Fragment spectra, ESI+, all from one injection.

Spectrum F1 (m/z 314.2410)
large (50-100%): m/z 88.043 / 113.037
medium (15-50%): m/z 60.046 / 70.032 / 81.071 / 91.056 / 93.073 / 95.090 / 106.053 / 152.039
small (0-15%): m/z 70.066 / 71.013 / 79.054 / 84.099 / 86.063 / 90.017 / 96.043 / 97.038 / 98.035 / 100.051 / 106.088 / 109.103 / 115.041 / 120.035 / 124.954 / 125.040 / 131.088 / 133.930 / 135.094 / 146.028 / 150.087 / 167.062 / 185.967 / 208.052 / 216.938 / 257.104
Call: Low-mass fragments fit 109.103 C8H13+, 106.088 C4H12NO2+, 98.035 C3H4N3O+, 79.054 C6H7+, 71.013 C3H3O2+, 70.066 C4H8N+. Elutes at 1.7 min.

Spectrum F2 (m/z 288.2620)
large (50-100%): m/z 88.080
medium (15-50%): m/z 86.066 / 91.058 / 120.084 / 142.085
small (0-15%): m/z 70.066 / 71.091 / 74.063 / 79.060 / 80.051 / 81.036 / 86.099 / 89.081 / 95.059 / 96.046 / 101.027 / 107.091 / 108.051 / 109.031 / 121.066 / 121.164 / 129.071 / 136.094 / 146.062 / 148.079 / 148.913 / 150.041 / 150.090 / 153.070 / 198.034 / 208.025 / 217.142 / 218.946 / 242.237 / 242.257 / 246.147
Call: Losses from the precursor: CH2O2 to 242.257. Low-mass fragments fit 80.051 C5H6N+, 70.066 C4H8N+. Elutes at 1.7 min.

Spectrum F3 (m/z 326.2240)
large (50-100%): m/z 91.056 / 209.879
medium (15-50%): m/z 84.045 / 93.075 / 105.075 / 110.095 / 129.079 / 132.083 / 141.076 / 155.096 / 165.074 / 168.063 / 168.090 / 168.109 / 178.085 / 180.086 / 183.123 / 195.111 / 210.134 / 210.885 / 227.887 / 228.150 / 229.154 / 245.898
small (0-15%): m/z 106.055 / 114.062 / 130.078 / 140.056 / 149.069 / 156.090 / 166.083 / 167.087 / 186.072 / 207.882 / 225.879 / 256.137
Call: Low-mass fragments fit 167.087 C13H11+, 84.045 C4H6NO+. Often a marker: 84.045 (glutamate or glutamine fragment); isomers are possible. Elutes at 1.7 min.

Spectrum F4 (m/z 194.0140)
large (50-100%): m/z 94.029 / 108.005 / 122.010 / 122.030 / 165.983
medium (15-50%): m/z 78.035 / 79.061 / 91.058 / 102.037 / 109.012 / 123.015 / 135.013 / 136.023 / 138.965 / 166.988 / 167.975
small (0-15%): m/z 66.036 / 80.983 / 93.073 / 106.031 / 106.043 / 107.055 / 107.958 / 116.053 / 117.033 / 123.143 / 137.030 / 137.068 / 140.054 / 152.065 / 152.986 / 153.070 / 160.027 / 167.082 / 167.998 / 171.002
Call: Losses from the precursor: C2H4 to 165.983. Low-mass fragments fit 78.035 C5H4N+. Elutes at 1.8 min.

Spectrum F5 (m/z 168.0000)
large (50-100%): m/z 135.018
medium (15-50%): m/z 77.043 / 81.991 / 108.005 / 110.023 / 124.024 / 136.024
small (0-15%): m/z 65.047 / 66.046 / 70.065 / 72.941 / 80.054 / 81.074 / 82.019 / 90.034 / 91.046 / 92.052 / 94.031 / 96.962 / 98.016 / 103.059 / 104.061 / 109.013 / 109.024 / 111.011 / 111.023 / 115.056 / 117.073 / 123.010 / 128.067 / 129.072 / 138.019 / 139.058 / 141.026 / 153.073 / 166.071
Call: Low-mass fragments fit 90.034 C6H4N+. Elutes at 1.8 min.

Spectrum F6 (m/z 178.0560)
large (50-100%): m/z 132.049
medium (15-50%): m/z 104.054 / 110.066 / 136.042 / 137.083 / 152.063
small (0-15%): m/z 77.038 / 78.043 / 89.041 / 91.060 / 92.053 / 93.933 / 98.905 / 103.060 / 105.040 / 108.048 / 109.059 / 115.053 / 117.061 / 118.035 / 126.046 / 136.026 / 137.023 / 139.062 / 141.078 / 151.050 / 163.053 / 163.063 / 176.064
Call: Losses from the precursor: CH2O2 to 132.049, C2H2O3 to 104.054. Elutes at 1.8 min.

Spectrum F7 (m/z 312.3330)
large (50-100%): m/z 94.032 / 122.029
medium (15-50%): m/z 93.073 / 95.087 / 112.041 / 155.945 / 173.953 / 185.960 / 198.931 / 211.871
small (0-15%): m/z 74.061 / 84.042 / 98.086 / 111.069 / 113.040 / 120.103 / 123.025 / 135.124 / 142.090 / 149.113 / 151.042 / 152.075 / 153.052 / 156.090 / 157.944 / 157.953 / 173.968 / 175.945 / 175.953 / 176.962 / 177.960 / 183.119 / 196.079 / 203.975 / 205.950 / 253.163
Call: Low-mass fragments fit 112.041 C5H6NO2+, 95.087 C7H11+, 74.061 C3H8NO+. Elutes at 1.9 min.

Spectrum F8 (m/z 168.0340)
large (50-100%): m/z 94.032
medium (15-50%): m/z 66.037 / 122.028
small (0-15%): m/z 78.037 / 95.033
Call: Losses from the precursor: CH2O2 to 122.028, C2H2O3 to 94.032. Elutes at 2.0 min.

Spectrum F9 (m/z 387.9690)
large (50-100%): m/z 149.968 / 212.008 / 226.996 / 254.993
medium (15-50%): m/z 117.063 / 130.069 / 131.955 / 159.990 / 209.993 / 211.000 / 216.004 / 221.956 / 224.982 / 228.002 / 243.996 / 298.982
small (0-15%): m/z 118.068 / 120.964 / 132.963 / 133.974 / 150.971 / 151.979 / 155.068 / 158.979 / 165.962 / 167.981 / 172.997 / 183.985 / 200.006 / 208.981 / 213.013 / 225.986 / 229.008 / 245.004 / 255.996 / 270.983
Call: Reads as metal adduct ion. Elutes at 2.0 min.

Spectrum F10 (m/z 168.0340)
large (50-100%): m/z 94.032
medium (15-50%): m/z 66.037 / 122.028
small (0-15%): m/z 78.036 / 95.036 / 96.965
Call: Ranked ion formulas (unconfirmed): C4H10NO4S+ (score 0.85, explains 45%). If right, neutral C4H9NO4S, [M+H]+. Under C4H10NO4S+: fragments: 122.028 C3H8NO2S+, 94.032 C2H8NOS+. Losses from the precursor: CH2O2 to 122.028, C2H2O3 to 94.032. Elutes at 2.3 min.

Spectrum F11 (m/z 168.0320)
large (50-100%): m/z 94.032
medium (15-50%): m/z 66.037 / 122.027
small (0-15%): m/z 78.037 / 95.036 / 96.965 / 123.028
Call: Ion formula probably C7H6NO4+. Some main peaks are unassigned, so the spectrum may be mixed. Elutes at 2.3 min.

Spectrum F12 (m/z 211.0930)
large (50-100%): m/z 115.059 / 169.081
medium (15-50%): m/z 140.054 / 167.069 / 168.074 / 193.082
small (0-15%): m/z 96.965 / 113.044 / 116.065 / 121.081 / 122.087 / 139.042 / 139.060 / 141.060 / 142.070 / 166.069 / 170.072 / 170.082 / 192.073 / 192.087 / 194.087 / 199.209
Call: Losses from the precursor: H2O to 193.082, C2H2O to 169.081. Elutes at 2.5 min.

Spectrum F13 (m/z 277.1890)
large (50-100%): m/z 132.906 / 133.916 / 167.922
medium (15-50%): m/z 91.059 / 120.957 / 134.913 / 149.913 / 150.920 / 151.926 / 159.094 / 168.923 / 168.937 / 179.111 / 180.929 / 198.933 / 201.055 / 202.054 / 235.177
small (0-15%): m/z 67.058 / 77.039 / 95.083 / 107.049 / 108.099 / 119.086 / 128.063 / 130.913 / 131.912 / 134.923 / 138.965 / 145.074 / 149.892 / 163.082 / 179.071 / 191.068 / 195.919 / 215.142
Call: Low-mass fragments fit 77.039 C6H5+. Elutes at 2.8 min.

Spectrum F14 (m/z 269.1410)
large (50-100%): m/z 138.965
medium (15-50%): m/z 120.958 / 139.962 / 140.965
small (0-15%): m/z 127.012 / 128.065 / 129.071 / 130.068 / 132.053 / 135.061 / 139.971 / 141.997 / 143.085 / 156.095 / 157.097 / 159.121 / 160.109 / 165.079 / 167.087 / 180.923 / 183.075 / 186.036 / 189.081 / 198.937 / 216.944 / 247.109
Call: Low-mass fragments fit 160.109 C6H14N3O2+. Elutes at 3.1 min.

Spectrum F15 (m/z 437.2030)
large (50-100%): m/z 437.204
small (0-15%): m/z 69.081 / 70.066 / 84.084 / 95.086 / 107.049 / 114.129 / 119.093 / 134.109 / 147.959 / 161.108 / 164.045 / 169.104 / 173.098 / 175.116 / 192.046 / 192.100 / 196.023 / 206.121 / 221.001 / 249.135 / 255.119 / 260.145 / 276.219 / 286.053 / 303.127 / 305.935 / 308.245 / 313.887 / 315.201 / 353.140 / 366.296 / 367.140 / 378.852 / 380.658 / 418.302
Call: Low-mass fragments fit 161.108 C10H13N2+, 114.129 C7H16N+, 95.086 C7H11+, 70.066 C4H8N+. Elutes at 3.3 min.

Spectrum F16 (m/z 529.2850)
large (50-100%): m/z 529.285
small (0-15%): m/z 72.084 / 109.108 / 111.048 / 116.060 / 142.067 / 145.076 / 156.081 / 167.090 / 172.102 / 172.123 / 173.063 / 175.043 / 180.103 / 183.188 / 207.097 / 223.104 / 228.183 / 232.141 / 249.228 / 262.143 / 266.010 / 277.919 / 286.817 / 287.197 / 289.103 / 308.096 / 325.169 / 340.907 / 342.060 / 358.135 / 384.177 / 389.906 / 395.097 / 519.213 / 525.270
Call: Low-mass fragments fit 156.081 C11H10N+. Elutes at 3.4 min.

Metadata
Source: Bacillus velezensis and Rhizoctonia solani
Instrument: Xevo G2 Q-Tof
Preparation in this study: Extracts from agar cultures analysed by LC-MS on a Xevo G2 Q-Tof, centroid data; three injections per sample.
Treatment: co-culture with R. solani
Setting: interaction zone
Data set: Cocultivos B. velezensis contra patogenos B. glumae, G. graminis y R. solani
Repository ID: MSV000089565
